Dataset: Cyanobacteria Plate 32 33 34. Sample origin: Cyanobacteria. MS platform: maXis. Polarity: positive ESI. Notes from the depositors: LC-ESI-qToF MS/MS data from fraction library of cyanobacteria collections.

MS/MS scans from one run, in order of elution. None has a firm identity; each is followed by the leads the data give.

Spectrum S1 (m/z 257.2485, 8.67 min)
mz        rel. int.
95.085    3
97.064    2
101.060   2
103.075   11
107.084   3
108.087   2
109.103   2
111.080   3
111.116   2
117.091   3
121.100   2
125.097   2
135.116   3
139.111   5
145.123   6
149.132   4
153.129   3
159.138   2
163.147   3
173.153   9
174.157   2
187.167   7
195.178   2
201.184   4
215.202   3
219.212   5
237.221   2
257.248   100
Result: Tentative composition C16H33O2+. (p = 0.80).
Peak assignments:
  95.085 C7H11+
  97.064 C6H9O+
  101.060 C5H9O2+
  103.075 C5H11O2+
  107.084 C8H11+
  111.080 C7H11O+
  111.116 C8H15+
  117.091 C6H13O2+
  135.116 C10H15+
  139.111 C9H15O+
  145.123 C8H17O2+
  159.138 C9H19O2+
  173.153 C10H21O2+
  201.184 C12H25O2+
  215.202 C13H27O2+
  257.248 precursor

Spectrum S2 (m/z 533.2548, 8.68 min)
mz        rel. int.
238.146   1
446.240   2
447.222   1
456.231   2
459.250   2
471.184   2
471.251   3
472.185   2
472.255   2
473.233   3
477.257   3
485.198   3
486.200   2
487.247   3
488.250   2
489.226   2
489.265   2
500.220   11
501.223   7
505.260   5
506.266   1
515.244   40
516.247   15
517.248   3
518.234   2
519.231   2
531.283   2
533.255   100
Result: Tentative composition C33H33N4O3+. (p = 0.60).
Peak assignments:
  473.233 C31H29N4O+
  485.198 C31H25N4O2+
  487.247 C32H31N4O+
  489.265 C32H33N4O+
  500.220 C32H28N4O2+•
  505.260 C32H33N4O2+
  515.244 C33H31N4O2+
  533.255 precursor

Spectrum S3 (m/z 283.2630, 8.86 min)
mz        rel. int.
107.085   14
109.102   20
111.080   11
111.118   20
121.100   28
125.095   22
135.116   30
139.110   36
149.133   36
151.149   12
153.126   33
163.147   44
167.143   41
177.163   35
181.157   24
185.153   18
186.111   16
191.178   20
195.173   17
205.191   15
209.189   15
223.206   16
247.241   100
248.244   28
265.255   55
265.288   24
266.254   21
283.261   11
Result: Ion C18H35O2+, likely [M+H]+ of C18H34O2; structure open. (p = 0.81).
Peak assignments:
  107.085 C8H11+
  109.102 C8H13+
  111.080 C7H11O+
  121.100 C9H13+
  125.095 C8H13O+
  135.116 C10H15+
  149.133 C11H17+
  153.126 C10H17O+
  167.143 C11H19O+
  185.153 C11H21O2+
  195.173 C13H23O+
  209.189 C14H25O+
  223.206 C15H27O+
  247.241 C18H31+
  283.261 precursor

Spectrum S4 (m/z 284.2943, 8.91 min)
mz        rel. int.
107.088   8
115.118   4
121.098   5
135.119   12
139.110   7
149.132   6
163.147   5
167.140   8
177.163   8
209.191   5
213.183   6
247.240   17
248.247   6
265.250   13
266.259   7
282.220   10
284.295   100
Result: The ion is C18H38NO+. This scan alone may not settle the call.

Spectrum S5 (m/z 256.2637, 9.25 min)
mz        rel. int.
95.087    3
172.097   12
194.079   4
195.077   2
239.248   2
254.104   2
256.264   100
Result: Tentative composition C16H34NO+. This scan alone may not settle the call.

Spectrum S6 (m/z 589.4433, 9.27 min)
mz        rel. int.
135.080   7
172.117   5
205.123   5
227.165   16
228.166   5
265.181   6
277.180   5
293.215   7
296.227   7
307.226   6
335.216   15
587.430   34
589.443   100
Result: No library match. Candidate ion formulas, none certain: C31H61N2O8+ (87% of fragment height).

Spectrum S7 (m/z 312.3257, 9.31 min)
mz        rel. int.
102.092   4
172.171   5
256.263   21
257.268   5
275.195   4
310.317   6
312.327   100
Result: The ion is C20H42NO+. This scan alone may not settle the call.

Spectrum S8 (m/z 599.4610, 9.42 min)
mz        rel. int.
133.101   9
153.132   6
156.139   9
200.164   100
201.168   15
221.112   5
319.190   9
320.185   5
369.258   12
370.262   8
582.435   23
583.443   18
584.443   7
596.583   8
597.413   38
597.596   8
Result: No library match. No formula scored well. Neutral losses: NH3 to 582.435. Small ions: 133.101 C10H13+.
